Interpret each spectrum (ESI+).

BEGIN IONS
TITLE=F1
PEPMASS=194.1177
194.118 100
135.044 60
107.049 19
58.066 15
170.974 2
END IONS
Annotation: Tentatively (4-carboxyphenyl)methyl-trimethylazanium, C[N+](C)(C)Cc1ccc(C(=O)O)cc1 or a related isomer (C11H16NO2, [M]+). RT = 1.7 min.
Possible structures for C11H16NO2 [M]+ (probability): 35% (4-carboxyphenyl)methyl-trimethylazanium, C[N+](C)(C)Cc1ccc(C(=O)O)cc1; 6% (3-carboxyphenyl)methyl-trimethylazanium, C[N+](C)(C)Cc1cccc(C(=O)O)c1; 59% something else
Assigned peaks: 194.118 C11H16NO2+ precursor; 135.044 C8H7O2+; 107.049 C7H7O+; 58.066 C3H8N+

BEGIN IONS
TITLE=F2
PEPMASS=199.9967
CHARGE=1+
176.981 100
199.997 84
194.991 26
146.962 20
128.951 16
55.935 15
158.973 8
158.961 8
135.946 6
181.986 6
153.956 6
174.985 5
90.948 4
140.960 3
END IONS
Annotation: Reads as inorganic or metal-containing ion. RT = 1.0 min

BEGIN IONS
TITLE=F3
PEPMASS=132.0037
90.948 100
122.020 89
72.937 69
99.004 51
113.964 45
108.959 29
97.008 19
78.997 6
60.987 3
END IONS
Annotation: Reads as inorganic or metal-containing ion. RT = 1.0 min

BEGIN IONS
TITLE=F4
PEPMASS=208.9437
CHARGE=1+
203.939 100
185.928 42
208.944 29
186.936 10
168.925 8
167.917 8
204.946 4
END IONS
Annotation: Reads as inorganic or metal-containing ion. RT = 0.5 min

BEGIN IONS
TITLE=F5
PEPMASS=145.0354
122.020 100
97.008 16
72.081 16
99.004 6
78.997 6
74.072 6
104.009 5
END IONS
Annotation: No confident match or formula. RT = 1.2 min

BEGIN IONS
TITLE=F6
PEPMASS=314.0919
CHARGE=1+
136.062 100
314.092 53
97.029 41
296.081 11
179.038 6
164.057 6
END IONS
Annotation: Ion C11H16N5O4S+, likely [M+H]+ of C11H15N5O4S; structure open. Likely class: 5'-deoxyribonucleosides. RT = 1.5 min.
Possible structures for C11H15N5O4S [M+H]+ (probability): 30% 5'-Deoxy-5'-(methylsulfinyl)adenosine, C[S+]([O-])CC1OC(n2cnc3c(N)ncnc32)C(O)C1O; 70% something else
Assigned peaks: 314.092 C11H16N5O4S+ precursor; 296.081 C11H14N5O3S+; 179.038 C6H11O4S+; 164.057 C6H6N5O+; 136.062 C5H6N5+; 97.029 C5H5O2+

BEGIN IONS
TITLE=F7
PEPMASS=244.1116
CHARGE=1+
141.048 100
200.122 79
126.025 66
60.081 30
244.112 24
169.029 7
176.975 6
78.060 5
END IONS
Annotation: Likely S-methyl-ergothioneine, CSc1ncc(CC(C(=O)[O-])[N+](C)(C)C)[nH]1 (C10H17N3O2S, [M+H]+). Likely class: Carboxylic acids and derivatives. RT = 1.4 min.
Possible structures for C10H17N3O2S [M+H]+ (probability): 81% S-methyl-ergothioneine, CSc1ncc(CC(C(=O)[O-])[N+](C)(C)C)[nH]1; 19% something else
Assigned peaks: 244.112 C10H18N3O2S+ precursor; 200.122 C9H18N3S+; 141.048 C6H9N2S+; 126.025 C5H6N2S+•; 60.081 C3H10N+ protonated trimethylamine

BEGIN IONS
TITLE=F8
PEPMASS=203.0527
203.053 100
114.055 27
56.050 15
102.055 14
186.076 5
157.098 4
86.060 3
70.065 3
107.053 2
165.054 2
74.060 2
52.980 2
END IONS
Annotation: Ion formula probably C6H12NaO6+. A better scan would help confirm this. RT = 1.3 min

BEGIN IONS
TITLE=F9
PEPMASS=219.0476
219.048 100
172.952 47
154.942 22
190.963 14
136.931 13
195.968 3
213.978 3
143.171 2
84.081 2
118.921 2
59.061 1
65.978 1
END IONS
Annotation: Reads as inorganic or metal-containing ion. RT = 1.4 min

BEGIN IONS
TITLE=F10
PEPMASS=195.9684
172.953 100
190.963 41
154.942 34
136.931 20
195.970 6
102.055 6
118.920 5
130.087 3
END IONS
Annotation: Reads as inorganic or metal-containing ion. RT = 1.4 min

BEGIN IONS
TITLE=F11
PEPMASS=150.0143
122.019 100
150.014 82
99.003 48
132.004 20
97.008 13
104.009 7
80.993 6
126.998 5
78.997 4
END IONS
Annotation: Neutral losses: H2O to 132.004, CO to 122.019. RT = 0.9 min

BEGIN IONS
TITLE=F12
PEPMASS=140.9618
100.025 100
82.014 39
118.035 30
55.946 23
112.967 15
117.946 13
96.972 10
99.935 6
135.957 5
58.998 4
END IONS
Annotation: Reads as inorganic or metal-containing ion. A better scan would help confirm this. RT = 1.0 min

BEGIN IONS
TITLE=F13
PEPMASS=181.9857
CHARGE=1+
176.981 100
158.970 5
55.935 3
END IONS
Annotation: Reads as inorganic or metal-containing ion. A better scan would help confirm this. RT = 0.6 min

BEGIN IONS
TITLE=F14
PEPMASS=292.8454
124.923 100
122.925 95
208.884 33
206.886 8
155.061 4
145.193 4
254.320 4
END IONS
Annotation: Reads as inorganic or metal-containing ion. RT = 1.2 min

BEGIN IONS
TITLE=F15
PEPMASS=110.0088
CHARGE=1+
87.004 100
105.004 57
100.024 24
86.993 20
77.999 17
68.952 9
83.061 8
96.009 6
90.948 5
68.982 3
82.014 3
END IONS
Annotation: Probably not a sample metabolite as such: magnesium adduct ion, MgC3H4NO2+. RT = 1.1 min

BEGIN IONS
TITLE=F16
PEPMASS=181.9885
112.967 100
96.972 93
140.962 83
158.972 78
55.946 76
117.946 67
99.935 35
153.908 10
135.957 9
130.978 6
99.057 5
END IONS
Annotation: Reads as inorganic or metal-containing ion. RT = 1.1 min

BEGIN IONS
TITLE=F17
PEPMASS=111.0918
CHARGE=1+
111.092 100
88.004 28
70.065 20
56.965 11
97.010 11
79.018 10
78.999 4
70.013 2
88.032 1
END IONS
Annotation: Ion formula probably C6H11N2+. RT = 0.5 min

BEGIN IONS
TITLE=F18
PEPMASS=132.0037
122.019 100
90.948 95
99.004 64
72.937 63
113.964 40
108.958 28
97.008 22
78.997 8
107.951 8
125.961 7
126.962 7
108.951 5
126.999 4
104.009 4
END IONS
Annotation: Reads as inorganic or metal-containing ion. RT = 0.6 min

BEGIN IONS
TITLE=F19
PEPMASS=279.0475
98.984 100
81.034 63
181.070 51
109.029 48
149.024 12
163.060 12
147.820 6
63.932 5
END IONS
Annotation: Ion C6H16O10P+, likely [M+H]+ of C6H15O10P; structure open. RT = 1.4 min.
Possible structures for C6H15O10P [M+H]+ (probability): 15% O=P(O)(O)OC(O)C(O)C(O)C(O)C(O)CO; 11% O=P(O)(O)OCC(O)C(O)C(O)C(O)C(O)O (in silico); 74% something else
Assigned peaks: 181.070 C6H13O6+; 109.029 C6H5O2+; 98.984 H4O4P+; 81.034 C5H5O+

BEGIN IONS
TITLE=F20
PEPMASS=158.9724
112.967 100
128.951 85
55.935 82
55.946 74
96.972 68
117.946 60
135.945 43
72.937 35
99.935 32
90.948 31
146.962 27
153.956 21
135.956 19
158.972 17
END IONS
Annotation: Reads as inorganic or metal-containing ion. RT = 1.1 min

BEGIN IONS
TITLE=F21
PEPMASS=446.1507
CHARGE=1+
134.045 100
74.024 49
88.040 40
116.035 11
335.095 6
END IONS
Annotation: By mass alone: 116.035 C4H6NO3+, 88.040 C3H6NO2+, 74.024 C2H4NO2+. RT = 1.3 min

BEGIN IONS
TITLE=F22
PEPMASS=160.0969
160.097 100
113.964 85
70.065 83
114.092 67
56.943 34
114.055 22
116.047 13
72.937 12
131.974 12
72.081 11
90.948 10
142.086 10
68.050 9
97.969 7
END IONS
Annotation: Ion C7H14NO3+, likely [M+H]+ of C7H13NO3; structure open. RT = 1.4 min.
Possible structures for C7H13NO3 [M+H]+ (probability): 42% Medicanine, O=C(O)C1CCN1CCCO; 6% 1-(2-hydroxyethyl)pyrrolidine-2-carboxylic acid, O=C(O)C1CCCN1CCO; 5% 1-(1-hydroxyethyl)pyrrolidine-2-carboxylic acid, CC(O)N1CCCC1C(=O)O; 47% something else
Assigned peaks: 160.097 C7H14NO3+ precursor; 142.086 C7H12NO2+; 114.092 C6H12NO+; 114.055 C5H8NO2+; 72.081 C4H10N+; 70.065 C4H8N+; 68.050 C4H6N+

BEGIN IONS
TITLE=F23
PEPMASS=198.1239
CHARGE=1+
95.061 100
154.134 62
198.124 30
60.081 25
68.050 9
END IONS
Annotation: Likely Hercynine, C[N+](C)(C)C(Cc1cnc[nH]1)C(=O)[O-] (C9H15N3O2, [M+H]+). Likely class: Carboxylic acids and derivatives. RT = 1.2 min.
Possible structures for C9H15N3O2 [M+H]+ (probability): 71% Hercynine, C[N+](C)(C)C(Cc1cnc[nH]1)C(=O)[O-]; 29% something else
Assigned peaks: 198.124 C9H16N3O2+ precursor; 154.134 C8H16N3+; 95.061 C5H7N2+; 68.050 C4H6N+; 60.081 C3H10N+ protonated trimethylamine

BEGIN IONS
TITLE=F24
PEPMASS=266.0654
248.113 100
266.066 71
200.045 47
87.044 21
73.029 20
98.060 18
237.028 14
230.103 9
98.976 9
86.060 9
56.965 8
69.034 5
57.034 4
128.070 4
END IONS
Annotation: By mass alone: 98.060 C5H8NO+, 87.044 C4H7O2+, 86.060 C4H8NO+, 73.029 C3H5O2+, 69.034 C4H5O+. RT = 1.3 min

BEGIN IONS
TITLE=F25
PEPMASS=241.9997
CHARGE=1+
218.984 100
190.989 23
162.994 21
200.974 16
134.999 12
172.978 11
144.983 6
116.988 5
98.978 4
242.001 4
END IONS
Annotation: Reads as inorganic or metal-containing ion. A better scan would help confirm this. RT = 1.1 min

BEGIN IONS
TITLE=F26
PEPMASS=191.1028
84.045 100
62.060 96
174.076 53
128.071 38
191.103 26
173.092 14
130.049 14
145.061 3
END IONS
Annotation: [M+H]+ of C7H14N2O4; best candidate, uncertain: n5-(2-hydroxyethyl)-l-glutamine, NC(CCC(=O)NCCO)C(=O)O. Likely class: Carboxylic acids and derivatives. RT = 1.4 min.
Possible structures for C7H14N2O4 [M+H]+ (probability): 64% n5-(2-hydroxyethyl)-l-glutamine, NC(CCC(=O)NCCO)C(=O)O; 12% 2-amino-5-(2-aminoethoxy)-5-oxopentanoic acid, NCCOC(=O)CCC(N)C(=O)O; 24% something else
Assigned peaks: 191.103 C7H15N2O4+ precursor; 174.076 C7H12NO4+; 173.092 C7H13N2O3+; 130.049 C5H8NO3+; 128.071 C6H10NO2+; 84.045 C4H6NO+; 62.060 C2H8NO+

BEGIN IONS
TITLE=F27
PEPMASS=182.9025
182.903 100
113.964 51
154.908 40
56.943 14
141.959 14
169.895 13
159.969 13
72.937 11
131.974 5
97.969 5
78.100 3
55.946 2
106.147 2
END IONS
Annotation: Reads as inorganic or metal-containing ion. RT = 1.0 min

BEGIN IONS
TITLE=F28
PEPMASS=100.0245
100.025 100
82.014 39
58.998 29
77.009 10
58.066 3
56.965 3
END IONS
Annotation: Probably not a sample metabolite as such: magnesium adduct ion, MgC2H6NO2+. RT = 1.0 min

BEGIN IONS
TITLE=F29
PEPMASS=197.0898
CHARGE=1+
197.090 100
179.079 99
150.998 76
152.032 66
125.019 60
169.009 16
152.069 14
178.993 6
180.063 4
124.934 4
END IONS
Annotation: Tentatively Theanine, CCNC(=O)CCC(N)C(=O)O or a related isomer (C7H14N2O3, [M+Na]+). Likely class: Carboxylic acids and derivatives. RT = 1.7 min.
Possible structures for C7H14N2O3 [M+Na]+ (probability): 50% Theanine, CCNC(=O)CCC(N)C(=O)O; 4% N-Alpha-Acetyl-Ornithine, CC(=O)NC(CCCN)C(=O)O; 46% something else
Assigned peaks: 197.090 C7H14N2NaO3+ precursor; 180.063 C7H11NNaO3+; 179.079 C7H12N2NaO2+; 152.069 C6H11NNaO2+; 152.032 C5H7NNaO3+

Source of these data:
Organism: Camellia sinensis
MS platform: Thermo Q-Exactive Focus
Treatment: Keemum an tea
Time: 1 years storage
Material: dark tea leaves
Factory: Anhui Huangshan Juhuite Tea Co. Ltd
Study: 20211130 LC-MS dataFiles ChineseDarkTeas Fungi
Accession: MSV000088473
